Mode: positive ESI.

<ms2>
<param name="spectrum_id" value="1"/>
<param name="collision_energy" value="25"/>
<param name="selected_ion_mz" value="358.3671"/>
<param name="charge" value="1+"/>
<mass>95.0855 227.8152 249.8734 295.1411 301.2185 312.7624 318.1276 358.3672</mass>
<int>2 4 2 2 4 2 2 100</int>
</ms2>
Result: Ion formula probably C22H48NO2+. Retention 5 s.

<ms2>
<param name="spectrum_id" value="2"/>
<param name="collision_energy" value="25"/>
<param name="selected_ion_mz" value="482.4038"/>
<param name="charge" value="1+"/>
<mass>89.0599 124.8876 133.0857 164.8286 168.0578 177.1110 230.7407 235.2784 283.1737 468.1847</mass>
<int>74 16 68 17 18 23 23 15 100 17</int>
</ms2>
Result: Ion formula C25H56NO7+; adduct and structure open. This scan alone may not settle the call. Retention 9 s.

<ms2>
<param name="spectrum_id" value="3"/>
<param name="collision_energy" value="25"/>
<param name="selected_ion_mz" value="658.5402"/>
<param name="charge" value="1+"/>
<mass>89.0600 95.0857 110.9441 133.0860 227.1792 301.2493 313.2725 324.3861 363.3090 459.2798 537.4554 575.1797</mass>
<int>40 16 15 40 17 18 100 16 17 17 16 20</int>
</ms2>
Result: Ion formula C41H72NO5+; adduct and structure open. This scan alone may not settle the call. Retention 6 s.

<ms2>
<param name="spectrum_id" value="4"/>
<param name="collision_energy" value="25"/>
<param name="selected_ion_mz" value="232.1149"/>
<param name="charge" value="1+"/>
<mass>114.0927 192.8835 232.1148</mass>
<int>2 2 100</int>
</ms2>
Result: Ion formula probably C8H19NNaO5+. Another ion of the same compound would help confirm this. Retention 13 s.

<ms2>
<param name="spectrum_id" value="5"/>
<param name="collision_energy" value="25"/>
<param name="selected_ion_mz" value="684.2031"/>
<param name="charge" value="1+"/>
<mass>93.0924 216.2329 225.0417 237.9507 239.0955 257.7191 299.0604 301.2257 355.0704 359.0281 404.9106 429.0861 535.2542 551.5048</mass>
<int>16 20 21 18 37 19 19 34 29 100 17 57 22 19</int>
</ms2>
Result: Reads as siloxane background ion. (p = 0.95). Retention 8 s.

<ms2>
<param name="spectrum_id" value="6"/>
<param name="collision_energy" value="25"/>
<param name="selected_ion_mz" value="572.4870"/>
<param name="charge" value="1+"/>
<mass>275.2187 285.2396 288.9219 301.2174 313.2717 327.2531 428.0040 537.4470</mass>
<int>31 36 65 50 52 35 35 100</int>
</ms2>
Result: Ion formula probably C33H66NO6+. Retention 15 s.

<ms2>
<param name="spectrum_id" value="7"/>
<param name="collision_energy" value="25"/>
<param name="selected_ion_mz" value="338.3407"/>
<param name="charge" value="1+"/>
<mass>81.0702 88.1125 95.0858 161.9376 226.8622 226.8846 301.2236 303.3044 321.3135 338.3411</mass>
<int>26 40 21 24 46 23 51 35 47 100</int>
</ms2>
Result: Ion formula probably C22H44NO+. Retention 15 s.

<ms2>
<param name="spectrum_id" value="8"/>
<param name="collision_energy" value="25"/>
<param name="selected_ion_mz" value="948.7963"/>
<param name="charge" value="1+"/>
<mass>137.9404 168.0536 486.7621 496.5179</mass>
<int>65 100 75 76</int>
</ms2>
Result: Ion formula probably C61H106NO6+. This scan alone may not settle the call. Some main peaks are unassigned, so the spectrum may be mixed. Retention 10 s.

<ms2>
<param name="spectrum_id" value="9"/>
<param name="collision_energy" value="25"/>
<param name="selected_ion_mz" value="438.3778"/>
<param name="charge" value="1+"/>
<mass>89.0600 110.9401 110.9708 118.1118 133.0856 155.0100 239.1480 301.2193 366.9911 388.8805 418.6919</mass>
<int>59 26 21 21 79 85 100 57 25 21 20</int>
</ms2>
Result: Ion formula probably C23H52NO6+. The call may need more than this one scan. Retention 16 s.

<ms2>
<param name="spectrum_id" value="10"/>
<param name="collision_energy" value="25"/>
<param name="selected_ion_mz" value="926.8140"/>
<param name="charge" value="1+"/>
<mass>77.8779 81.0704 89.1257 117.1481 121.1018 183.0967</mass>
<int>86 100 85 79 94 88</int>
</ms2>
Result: C59H108NO6+; most likely C59H104O6 as [M+NH4]+. No structure assigned. Retention 6 s.

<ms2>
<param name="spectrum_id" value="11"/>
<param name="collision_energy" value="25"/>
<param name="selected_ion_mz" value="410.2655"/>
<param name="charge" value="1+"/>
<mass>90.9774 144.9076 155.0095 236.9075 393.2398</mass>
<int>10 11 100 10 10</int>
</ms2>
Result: Ion formula probably C19H41NO6P+. This scan alone may not settle the call. Retention 13 s.

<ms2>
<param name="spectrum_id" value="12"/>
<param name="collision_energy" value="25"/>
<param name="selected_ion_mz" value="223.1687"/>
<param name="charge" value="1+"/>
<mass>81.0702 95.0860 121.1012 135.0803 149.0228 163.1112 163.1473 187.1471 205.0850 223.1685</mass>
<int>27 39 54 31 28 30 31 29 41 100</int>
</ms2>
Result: Ion formula probably C14H23O2+. (p = 0.81). Retention 10 s.
Chance of each structure for C14H22O2 [M+H]+: Cop-3(15)-en-11-ol, CC(C)(O)C1CCC2(C)C3CCC(=O)C2C13: 0.11 | 5-[2-(4-methylcyclohex-3-en-1-yl)propyl]oxolan-2-one, CC1=CCC(C(C)CC2CCC(=O)O2)CC1: 0.07 | 1-(2,4-dimethylcyclohex-3-en-1-yl)but-3-enyl acetate, C=CCC(OC(C)=O)C1CCC(C)=CC1C: 0.05 | not listed: 0.77
Peaks: 81.0702 = C6H9+ | 95.0860 = C7H11+ | 121.1012 = C9H13+ | 135.0803 = C9H11O+ | 163.1112 = C11H15O+ | 223.1685 = C14H23O2+ (precursor)

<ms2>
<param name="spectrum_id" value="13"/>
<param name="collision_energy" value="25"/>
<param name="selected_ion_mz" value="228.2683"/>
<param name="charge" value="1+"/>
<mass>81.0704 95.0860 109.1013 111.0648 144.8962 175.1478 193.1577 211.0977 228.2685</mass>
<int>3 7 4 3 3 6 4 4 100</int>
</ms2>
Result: Ion formula C15H34N+; adduct and structure open. This scan alone may not settle the call. The spectrum may be mixed. Retention 7 s.

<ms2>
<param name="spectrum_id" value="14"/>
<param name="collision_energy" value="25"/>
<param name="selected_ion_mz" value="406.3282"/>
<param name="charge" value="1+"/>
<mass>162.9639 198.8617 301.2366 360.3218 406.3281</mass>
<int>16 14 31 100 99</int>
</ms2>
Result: Ion formula probably C23H45NNaO3+. Another ion of the same compound would help confirm this. Retention 15 s.

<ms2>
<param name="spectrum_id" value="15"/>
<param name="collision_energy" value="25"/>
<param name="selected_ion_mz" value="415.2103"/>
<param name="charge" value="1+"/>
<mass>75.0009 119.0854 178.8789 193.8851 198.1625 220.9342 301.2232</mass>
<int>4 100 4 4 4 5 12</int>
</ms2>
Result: Ion formula probably C24H31O6+. (p = 0.71). Retention 15 s.
Chance of each structure: Schizandrin, COc1cc2c(c(OC)c1OC)-c1c(cc(OC)c(OC)c1OC)CC(C)(O)C(C)C2 as [M+H-H2O]+: 0.46 | Dimethyldibenzylidene sorbitol, Cc1ccc(C2OC3COC(c4ccc(C)c(C)c4)OC3C(C(O)CO)O2)cc1C as [M+H]+: 0.05 | not listed: 0.49
Peaks: 119.0854 = C9H11+

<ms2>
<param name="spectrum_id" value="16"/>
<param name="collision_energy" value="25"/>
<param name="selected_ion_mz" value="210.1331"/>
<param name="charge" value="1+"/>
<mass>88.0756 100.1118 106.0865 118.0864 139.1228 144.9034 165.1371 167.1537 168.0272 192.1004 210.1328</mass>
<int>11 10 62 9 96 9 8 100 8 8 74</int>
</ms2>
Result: Ion formula probably C8H20NO5+. The spectrum may be mixed. Retention 17 s.

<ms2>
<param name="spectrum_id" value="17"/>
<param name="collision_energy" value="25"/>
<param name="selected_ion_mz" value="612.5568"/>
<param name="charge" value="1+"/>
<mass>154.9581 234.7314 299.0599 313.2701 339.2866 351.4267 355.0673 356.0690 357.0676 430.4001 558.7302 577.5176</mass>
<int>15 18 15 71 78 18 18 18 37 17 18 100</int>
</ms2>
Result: Ion formula C37H74NO5+; adduct and structure open. Retention 20 s.

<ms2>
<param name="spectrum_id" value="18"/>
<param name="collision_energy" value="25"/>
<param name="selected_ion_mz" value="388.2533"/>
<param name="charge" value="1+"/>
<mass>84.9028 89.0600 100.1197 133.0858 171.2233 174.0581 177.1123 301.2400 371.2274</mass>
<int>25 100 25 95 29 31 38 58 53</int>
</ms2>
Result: [M+NH4]+ of C16H34O9; probably Octaethylene glycol, OCCOCCOCCOCCOCCOCCOCCOCCO or a near isomer. (p = 0.88) The spectrum may be mixed. Retention 9 s.
Chance of each structure for C16H34O9 [M+NH4]+: Octaethylene glycol, OCCOCCOCCOCCOCCOCCOCCOCCO: 0.43 | not listed: 0.57
Peaks: 89.0600 = C4H9O2+ | 133.0858 = C6H13O3+ | 177.1123 = C8H17O4+ | 371.2274 = C16H35O9+

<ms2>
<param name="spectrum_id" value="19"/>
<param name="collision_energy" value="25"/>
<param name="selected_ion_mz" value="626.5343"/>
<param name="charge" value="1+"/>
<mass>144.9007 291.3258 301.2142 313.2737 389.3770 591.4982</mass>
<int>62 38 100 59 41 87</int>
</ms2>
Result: Ion formula probably C37H72NO6+. Retention 17 s.

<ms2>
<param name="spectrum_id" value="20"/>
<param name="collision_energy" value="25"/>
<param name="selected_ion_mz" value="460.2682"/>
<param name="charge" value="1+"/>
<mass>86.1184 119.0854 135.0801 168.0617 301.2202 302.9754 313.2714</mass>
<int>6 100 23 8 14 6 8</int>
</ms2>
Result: Ion formula probably C26H38NO6+. (p = 0.73). Retention 13 s.
Peaks: 119.0854 = C9H11+ | 135.0801 = C9H11O+

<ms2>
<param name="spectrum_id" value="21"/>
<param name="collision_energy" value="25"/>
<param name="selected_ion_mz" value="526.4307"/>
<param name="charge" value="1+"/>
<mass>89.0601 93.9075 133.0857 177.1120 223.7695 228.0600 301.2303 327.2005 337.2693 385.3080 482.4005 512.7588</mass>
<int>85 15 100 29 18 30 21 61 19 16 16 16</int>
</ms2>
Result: C27H60NO8+; most likely C27H56O8 as [M+NH4]+. No structure assigned. This scan alone may not settle the call. (p = 0.87). Retention 8 s.
Chance of each structure for C27H56O8 [M+NH4]+: CCCCCCCCCCCCCOCCOCCOCCOCCOCCOCCOCCO: 0.17 | CC(C)CCCCCCCCCCOCCOCCOCCOCCOCCOCCOCCO: 0.03 | CCCCCCCCCCCC(C)OCCOCCOCCOCCOCCOCCOCCO (in silico): 0.03 | not listed: 0.77

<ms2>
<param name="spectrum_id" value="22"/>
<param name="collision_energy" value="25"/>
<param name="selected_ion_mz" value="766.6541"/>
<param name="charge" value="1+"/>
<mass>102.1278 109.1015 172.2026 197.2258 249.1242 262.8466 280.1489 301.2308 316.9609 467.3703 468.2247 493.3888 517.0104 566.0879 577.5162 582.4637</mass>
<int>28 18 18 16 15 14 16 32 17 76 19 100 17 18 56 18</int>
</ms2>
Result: Ion formula probably C46H88NO7+. Retention 7 s.

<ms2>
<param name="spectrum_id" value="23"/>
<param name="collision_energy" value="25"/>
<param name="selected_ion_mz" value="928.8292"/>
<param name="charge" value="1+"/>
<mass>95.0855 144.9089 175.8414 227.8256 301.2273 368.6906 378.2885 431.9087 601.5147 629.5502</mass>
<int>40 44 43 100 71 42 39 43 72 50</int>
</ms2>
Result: Ion formula probably C59H110NO6+. Retention 21 s.

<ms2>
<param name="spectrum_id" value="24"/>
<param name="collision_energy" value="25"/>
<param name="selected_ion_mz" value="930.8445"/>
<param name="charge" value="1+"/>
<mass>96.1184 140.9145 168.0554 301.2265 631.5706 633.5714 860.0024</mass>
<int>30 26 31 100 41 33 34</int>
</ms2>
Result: Ion formula probably C59H112NO6+. Retention 7 s.

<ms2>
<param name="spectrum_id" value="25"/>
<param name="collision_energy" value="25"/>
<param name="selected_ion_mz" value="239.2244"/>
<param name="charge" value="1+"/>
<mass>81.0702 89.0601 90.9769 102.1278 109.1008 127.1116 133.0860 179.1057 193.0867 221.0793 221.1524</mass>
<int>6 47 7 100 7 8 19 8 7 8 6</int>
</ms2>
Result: Fragments with one fitting formula: 102.1278 C6H16N+. The spectrum may be mixed. Retention 9 s.

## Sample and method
Acquired on: Thermo Q Exactive Plus Orbitrap
Study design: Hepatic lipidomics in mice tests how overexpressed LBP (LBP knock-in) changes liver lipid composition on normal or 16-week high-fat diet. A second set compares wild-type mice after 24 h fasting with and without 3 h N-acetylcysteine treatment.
Run type: pooled QC
Method: positive mode, reversed phase C18
Run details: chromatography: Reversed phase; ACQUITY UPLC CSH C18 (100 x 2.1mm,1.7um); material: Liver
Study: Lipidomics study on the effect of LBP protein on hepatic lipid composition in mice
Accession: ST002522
